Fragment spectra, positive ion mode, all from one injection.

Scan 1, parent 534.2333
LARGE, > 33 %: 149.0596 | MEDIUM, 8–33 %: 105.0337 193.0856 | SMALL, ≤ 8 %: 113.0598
Formula: undetermined. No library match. RT = 314 s

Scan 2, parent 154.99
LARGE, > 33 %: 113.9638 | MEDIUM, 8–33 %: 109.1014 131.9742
Reads as inorganic or metal-containing ion. Estimated probability 0.80. RT = 309 s

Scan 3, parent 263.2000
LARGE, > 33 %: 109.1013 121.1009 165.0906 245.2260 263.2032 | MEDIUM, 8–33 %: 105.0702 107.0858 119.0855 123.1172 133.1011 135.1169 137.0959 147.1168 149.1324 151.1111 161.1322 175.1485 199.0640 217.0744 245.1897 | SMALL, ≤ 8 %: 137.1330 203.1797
Small ions: 161.1322 C12H17+, 149.1324 C11H17+, 147.1168 C11H15+, 137.1330 C10H17+, 137.0959 C9H13O+, 135.1169 C10H15+, 133.1011 C10H13+, 123.1172 C9H15+, 119.0855 C9H11+, 109.1013 C8H13+, 107.0858 C8H11+, 105.0702 C8H9+. Formula: undetermined. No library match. RT = 317 s

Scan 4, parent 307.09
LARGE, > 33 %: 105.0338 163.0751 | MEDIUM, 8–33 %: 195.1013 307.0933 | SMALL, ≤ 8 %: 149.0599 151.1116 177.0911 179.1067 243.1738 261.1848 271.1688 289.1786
Formula: undetermined. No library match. RT = 313 s

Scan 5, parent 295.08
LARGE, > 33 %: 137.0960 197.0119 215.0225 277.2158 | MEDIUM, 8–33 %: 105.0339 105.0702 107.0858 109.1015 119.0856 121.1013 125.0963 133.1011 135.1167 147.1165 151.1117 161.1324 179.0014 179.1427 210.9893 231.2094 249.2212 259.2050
Small ions: 137.0960 C9H13O+, 133.1011 C10H13+, 125.0963 C8H13O+, 119.0856 C9H11+, 109.1015 C8H13+, 107.0858 C8H11+, 105.0702 C8H9+. Formula: undetermined. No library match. RT = 320 s

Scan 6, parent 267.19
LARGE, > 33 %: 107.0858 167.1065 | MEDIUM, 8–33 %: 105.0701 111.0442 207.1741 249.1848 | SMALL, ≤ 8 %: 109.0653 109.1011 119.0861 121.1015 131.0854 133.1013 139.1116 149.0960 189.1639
Small ions: 133.1013 C10H13+, 107.0858 C8H11+, 105.0701 C8H9+. Formula: undetermined. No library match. RT = 321 s

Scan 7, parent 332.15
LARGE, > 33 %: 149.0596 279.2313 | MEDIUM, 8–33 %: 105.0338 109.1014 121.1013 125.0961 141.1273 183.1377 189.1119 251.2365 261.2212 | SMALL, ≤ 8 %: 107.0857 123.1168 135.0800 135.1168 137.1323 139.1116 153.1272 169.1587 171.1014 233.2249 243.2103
Small ions: 171.1014 C9H15O3+, 141.1273 C9H17O+, 135.1168 C10H15+, 125.0961 C8H13O+, 123.1168 C9H15+, 109.1014 C8H13+, 107.0857 C8H11+. Formula: undetermined. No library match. RT = 320 s

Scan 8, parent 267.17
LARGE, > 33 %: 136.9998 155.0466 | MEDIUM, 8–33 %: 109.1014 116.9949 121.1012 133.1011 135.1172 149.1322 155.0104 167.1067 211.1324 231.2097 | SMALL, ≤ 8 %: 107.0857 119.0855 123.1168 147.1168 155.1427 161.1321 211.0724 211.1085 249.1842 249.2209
Small ions: 161.1321 C12H17+, 149.1322 C11H17+, 147.1168 C11H15+, 135.1172 C10H15+, 133.1011 C10H13+, 119.0855 C9H11+, 109.1014 C8H13+, 107.0857 C8H11+. Formula: undetermined. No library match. RT = 314 s

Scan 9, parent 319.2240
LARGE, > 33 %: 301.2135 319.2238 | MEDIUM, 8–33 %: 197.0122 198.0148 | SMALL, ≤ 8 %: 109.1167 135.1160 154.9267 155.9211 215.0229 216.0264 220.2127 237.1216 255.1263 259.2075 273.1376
Formula: undetermined. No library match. RT = 321 s

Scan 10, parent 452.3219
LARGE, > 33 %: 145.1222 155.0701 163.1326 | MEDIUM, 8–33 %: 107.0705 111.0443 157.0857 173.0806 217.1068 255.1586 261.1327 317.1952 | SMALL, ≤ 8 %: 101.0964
Small ions: 163.1326 C8H19O3+, 157.0857 C8H13O3+, 155.0701 C8H11O3+, 145.1222 C8H17O2+, 111.0443 C6H7O2+, 107.0705 C4H11O3+, 101.0964 C6H13O+. Formula: undetermined. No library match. RT = 321 s

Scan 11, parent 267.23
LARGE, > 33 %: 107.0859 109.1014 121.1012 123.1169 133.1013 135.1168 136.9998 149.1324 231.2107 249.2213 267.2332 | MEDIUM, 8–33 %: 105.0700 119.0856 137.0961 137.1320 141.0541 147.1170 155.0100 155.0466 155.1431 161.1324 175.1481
Small ions: 155.1431 C10H19O+, 149.1324 C11H17+, 137.1320 C10H17+, 137.0961 C9H13O+, 135.1168 C10H15+, 123.1169 C9H15+. Formula: undetermined. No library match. RT = 315 s

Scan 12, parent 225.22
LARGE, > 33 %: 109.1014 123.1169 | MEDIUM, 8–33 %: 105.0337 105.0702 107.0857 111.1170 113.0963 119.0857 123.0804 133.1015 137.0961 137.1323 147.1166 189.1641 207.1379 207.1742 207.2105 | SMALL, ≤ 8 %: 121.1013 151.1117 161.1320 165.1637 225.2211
Small ions: 165.1637 C12H21+, 137.1323 C10H17+, 123.1169 C9H15+, 113.0963 C7H13O+, 111.1170 C8H15+, 109.1014 C8H13+. Formula: undetermined. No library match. RT = 322 s

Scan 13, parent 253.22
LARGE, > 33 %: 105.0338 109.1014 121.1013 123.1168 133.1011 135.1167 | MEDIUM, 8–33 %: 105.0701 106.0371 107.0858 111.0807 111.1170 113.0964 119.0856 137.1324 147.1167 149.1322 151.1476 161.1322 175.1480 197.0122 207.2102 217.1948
Formula: undetermined. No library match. RT = 321 s

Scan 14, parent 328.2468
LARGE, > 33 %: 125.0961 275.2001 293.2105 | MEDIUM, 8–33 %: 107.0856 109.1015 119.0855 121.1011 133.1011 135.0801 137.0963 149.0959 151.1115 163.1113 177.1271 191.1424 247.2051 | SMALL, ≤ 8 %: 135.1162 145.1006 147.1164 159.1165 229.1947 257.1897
Small ions: 151.1115 C10H15O+, 137.0963 C9H13O+, 135.1162 C10H15+, 125.0961 C8H13O+, 119.0855 C9H11+, 109.1015 C8H13+, 107.0856 C8H11+. Formula: undetermined. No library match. RT = 313 s

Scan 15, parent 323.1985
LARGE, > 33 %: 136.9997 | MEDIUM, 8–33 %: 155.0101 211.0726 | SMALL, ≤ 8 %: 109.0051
Formula: undetermined. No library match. RT = 312 s

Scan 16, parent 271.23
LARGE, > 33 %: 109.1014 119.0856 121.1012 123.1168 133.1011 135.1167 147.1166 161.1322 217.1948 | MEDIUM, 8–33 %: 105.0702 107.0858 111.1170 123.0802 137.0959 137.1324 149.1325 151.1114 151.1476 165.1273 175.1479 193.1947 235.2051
Formula: undetermined. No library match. RT = 314 s

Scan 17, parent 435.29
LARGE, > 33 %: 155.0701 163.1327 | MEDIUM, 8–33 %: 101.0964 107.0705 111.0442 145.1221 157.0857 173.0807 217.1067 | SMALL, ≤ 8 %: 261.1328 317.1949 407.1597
Small ions: 163.1327 C8H19O3+, 157.0857 C8H13O3+, 155.0701 C8H11O3+, 145.1221 C8H17O2+, 111.0442 C6H7O2+, 107.0705 C4H11O3+, 101.0964 C6H13O+. Formula: undetermined. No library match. RT = 322 s

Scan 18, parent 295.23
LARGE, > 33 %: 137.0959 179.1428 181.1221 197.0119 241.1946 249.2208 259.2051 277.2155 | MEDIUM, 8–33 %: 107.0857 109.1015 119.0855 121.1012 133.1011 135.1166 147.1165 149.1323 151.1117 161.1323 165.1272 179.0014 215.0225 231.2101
Formula: undetermined. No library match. RT = 318 s

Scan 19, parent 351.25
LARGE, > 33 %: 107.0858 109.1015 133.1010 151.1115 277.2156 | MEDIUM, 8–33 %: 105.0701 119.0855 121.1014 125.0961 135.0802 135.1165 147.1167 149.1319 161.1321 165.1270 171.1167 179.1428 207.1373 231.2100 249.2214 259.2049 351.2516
Small ions: 151.1115 C10H15O+, 149.1319 C11H17+, 147.1167 C11H15+, 135.1165 C10H15+, 135.0802 C9H11O+, 133.1010 C10H13+, 125.0961 C8H13O+, 119.0855 C9H11+, 109.1015 C8H13+, 107.0858 C8H11+, 105.0701 C8H9+. Formula: undetermined. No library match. RT = 310 s

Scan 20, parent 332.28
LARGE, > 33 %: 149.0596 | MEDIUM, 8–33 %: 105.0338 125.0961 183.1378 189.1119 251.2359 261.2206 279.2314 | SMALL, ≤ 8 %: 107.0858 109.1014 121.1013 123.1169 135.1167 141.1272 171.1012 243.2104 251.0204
Small ions: 141.1272 C9H17O+, 125.0961 C8H13O+, 109.1014 C8H13+, 107.0858 C8H11+. Formula: undetermined. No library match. RT = 319 s

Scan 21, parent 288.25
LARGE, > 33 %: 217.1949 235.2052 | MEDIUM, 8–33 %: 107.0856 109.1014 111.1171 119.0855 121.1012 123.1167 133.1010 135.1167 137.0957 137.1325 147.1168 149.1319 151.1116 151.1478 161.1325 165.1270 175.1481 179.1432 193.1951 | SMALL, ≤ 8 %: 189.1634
Formula: undetermined. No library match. RT = 315 s

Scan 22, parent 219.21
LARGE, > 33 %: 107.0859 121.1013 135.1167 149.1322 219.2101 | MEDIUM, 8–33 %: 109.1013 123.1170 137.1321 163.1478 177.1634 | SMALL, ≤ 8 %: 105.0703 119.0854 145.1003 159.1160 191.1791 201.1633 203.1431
Small ions: 163.1478 C12H19+, 149.1322 C11H17+, 137.1321 C10H17+, 135.1167 C10H15+, 123.1170 C9H15+, 109.1013 C8H13+, 107.0859 C8H11+. Formula: undetermined. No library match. RT = 312 s

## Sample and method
Organisms in the study include: Homo sapiens, Felis catus
MS platform: qExactive
Method: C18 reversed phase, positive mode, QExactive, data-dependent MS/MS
Extract: 70% methanol swab extract
Dataset: Fermentation Festival Samples GNPS
